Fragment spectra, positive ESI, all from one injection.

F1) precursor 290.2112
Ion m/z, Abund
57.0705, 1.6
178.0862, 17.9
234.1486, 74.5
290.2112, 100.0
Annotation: Ion C18H28NO2+, likely [M+H]+ of C18H27NO2; structure open. (p = 0.87). Retention 14.2 min.
Candidates for C18H27NO2 [M+H]+, with the chance of each: 1-(3,5-ditert-butyl-4-hydroxyphenyl)pyrrolidin-2-one, CC(C)(C)c1cc(N2CCCC2=O)cc(C(C)(C)C)c1O, p=13%; none of these, p=87%
Assigned peaks: m/z 290.2112 precursor; m/z 234.1486 C14H20NO2+ (C4H8 lost); m/z 178.0862 C10H12NO2+ (C8H16 lost)

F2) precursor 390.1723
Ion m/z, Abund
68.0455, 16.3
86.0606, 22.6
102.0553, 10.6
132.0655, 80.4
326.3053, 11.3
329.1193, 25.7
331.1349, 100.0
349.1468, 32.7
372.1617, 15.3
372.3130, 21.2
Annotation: Precursor loses H2O to 372.1617. Small ions: 132.0655 C5H10NO3+, 102.0553 C4H8NO2+. No formula scored well. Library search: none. Retention 14.4 min.

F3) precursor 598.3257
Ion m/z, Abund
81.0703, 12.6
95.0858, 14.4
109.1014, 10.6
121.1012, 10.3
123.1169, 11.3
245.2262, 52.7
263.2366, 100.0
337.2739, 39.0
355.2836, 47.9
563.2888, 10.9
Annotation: A weak lead: SQMG 18:2, C27H48O11S, [M+NH4]+. (p = 0.57). Retention 14.6 min.
Assigned peaks: m/z 563.2888 C27H47O10S+ (H2O + NH3 lost); m/z 355.2836 C21H39O4+; m/z 337.2739 C21H37O3+; m/z 263.2366 C18H31O+; m/z 245.2262 C18H29+; m/z 123.1169 C9H15+; m/z 121.1012 C9H13+; m/z 109.1014 C8H13+; m/z 95.0858 C7H11+; m/z 81.0703 C6H9+

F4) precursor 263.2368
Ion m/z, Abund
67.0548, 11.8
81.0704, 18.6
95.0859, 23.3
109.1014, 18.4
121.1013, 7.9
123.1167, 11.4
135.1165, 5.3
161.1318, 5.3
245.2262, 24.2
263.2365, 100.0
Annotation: Composition C18H31O+; not identified further. Class: Fatty Acyls. (p = 1.00). Retention 14.7 min.
Assigned peaks: m/z 263.2365 precursor; m/z 245.2262 C18H29+ (H2O lost); m/z 161.1318 C12H17+ (C6H14O lost); m/z 135.1165 C10H15+ (C8H16O lost); m/z 123.1167 C9H15+ (C9H16O lost); m/z 121.1013 C9H13+ (C9H18O lost); m/z 109.1014 C8H13+ (C10H18O lost); m/z 95.0859 C7H11+ (C11H20O lost); m/z 81.0704 C6H9+ (C12H22O lost); m/z 67.0548 C5H7+ (C13H24O lost)

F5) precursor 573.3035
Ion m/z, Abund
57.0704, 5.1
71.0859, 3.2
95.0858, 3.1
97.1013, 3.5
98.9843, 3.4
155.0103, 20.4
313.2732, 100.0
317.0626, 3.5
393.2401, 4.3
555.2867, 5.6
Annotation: Probably LPI 16:0, C25H49O12P, as [M+H]+. (p = 0.75). Retention 15.0 min.
Assigned peaks: m/z 393.2401 C19H38O6P+ (C6H12O6 lost); m/z 313.2732 C19H37O3+; m/z 155.0103 C3H8O5P+; m/z 57.0704 C4H9+

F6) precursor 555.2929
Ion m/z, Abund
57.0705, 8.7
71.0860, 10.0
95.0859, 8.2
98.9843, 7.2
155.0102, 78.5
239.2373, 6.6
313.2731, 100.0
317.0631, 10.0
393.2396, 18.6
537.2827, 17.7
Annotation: Probably LPI 16:0, C25H49O12P, as [M+H-H2O]+. (p = 0.83). Retention 15.0 min.
Assigned peaks: m/z 537.2827 C25H46O10P+ (H2O lost); m/z 393.2396 C19H38O6P+ (C6H10O5 lost); m/z 317.0631 C9H18O10P+; m/z 313.2731 C19H37O3+; m/z 239.2373 C16H31O+; m/z 155.0102 C3H8O5P+; m/z 98.9843 H4O4P+; m/z 95.0859 C7H11+; m/z 71.0860 C5H11+; m/z 57.0705 C4H9+

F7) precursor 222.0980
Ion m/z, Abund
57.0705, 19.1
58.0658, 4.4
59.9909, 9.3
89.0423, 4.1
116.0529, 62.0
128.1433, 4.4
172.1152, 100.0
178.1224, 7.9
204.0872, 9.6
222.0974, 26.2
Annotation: Tentatively hydroxy N,N-dibutylcarbamodithioate, CCCCN(CCCC)C(=S)SO (C9H19NOS2, [M+H]+). Class: Organonitrogen compounds. (p = 0.60). Retention 15.0 min.
Candidates for C9H19NOS2 [M+H]+, with the chance of each: hydroxy N,N-dibutylcarbamodithioate, CCCCN(CCCC)C(=S)SO, p=60%; none of these, p=40%
Assigned peaks: m/z 222.0974 precursor; m/z 204.0872 C9H18NS2+ (H2O lost); m/z 172.1152 C9H18NS+ (H2OS lost); m/z 128.1433 C8H18N+ (CH2OS2 lost); m/z 116.0529 C5H10NS+ (C4H10OS lost); m/z 89.0423 C4H9S+ (C5H11NOS lost); m/z 59.9909 CH2NS+ (C8H18OS lost); m/z 58.0658 C3H8N+ (C6H12OS2 lost); m/z 57.0705 C4H9+ (C5H11NOS2 lost)

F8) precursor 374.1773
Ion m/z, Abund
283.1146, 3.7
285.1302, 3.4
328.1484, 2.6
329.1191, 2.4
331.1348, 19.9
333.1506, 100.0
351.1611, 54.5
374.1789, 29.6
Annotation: Reads as metal adduct ion. (p = 0.58). Retention 15.2 min.

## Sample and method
Source: Solanum
MS platform: Q Exactive Plus
Preparation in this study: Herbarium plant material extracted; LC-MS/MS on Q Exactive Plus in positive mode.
Material: herbarium plant specimen
Method: positive mode, Q Exactive Plus
Study: RFA Herbarium Solanum samples 2018
Tags: Solanum, Herbarium
